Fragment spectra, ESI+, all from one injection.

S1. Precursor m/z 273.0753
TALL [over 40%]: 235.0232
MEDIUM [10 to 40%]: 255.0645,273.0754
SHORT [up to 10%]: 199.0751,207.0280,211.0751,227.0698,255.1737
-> C15H13O5+; most likely C15H12O5 as [M+H]+. No structure assigned. Much of the strong signal is not assigned to this ion. Observed at 4.7 min.

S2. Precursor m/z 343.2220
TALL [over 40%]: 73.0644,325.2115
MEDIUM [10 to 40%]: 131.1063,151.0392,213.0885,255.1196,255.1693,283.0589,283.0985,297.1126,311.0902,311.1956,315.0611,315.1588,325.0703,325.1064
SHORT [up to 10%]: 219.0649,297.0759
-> Best ion formula, uncertain: C17H31N2O5+. Observed at 6.0 min.
Assigned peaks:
- 73.0644 = C4H9O+
- 131.1063 = C7H15O2+
- 151.0392 = C8H7O3+
- 255.1693 = C13H23N2O3+
- 311.1956 = C16H27N2O4+
- 325.2115 = C17H29N2O4+

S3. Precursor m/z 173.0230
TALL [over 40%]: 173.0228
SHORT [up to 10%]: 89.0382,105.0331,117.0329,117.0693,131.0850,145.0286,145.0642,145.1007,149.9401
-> Best ion formula, uncertain: C10H5O3+. Observed at 4.5 min.

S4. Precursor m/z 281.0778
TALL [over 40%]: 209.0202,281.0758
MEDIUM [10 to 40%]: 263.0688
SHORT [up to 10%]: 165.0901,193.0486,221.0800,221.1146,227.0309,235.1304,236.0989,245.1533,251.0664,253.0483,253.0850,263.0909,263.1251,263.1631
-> Best ion formula, uncertain: C15H14NaO4+. Observed at 5.8 min.
Assigned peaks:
- 193.0486 = C10H9O4+
- 209.0202 = C11H6NaO3+
- 251.0664 = C14H12NaO3+
- 281.0758 = C15H14NaO4+ precursor

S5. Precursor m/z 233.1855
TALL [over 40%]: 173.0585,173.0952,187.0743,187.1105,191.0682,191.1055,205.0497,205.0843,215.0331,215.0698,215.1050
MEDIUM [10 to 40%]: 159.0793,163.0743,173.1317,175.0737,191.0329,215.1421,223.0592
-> Formula: undetermined. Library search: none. Observed at 3.5 min.

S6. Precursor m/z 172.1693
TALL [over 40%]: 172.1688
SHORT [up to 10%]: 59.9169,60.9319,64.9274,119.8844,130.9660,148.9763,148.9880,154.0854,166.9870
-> Best ion formula, uncertain: C10H22NO+. Observed at 0.9 min.

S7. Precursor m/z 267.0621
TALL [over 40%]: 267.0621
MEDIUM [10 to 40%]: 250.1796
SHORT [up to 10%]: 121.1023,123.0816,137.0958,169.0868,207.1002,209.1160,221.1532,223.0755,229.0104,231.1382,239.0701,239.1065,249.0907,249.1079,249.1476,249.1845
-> Best ion formula, uncertain: C14H12NaO4+. This ion alone may not settle the call. Observed at 5.8 min.

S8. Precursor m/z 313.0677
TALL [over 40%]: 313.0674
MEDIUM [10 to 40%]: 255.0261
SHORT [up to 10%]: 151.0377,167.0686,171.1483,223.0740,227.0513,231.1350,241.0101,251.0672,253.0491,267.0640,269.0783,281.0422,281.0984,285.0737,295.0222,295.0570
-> Best ion formula, uncertain: C15H14NaO6+. Observed at 4.5 min.
Assigned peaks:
- 151.0377 = C8H7O3+
- 167.0686 = C9H11O3+
- 241.0101 = C11H6NaO5+
- 251.0672 = C14H12NaO3+
- 253.0491 = C15H9O4+
- 255.0261 = C12H8NaO5+
- 269.0783 = C14H14NaO4+
- 295.0570 = C15H12NaO5+
- 313.0674 = C15H14NaO6+ precursor

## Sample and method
Source given for the study: environmental samples
MS platform: LTQ Orbitrap Elite
Study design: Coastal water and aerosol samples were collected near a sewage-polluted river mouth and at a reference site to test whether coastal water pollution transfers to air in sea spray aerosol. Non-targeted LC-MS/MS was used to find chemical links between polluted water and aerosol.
Run details: material: sea spray aerosol on filter
Study: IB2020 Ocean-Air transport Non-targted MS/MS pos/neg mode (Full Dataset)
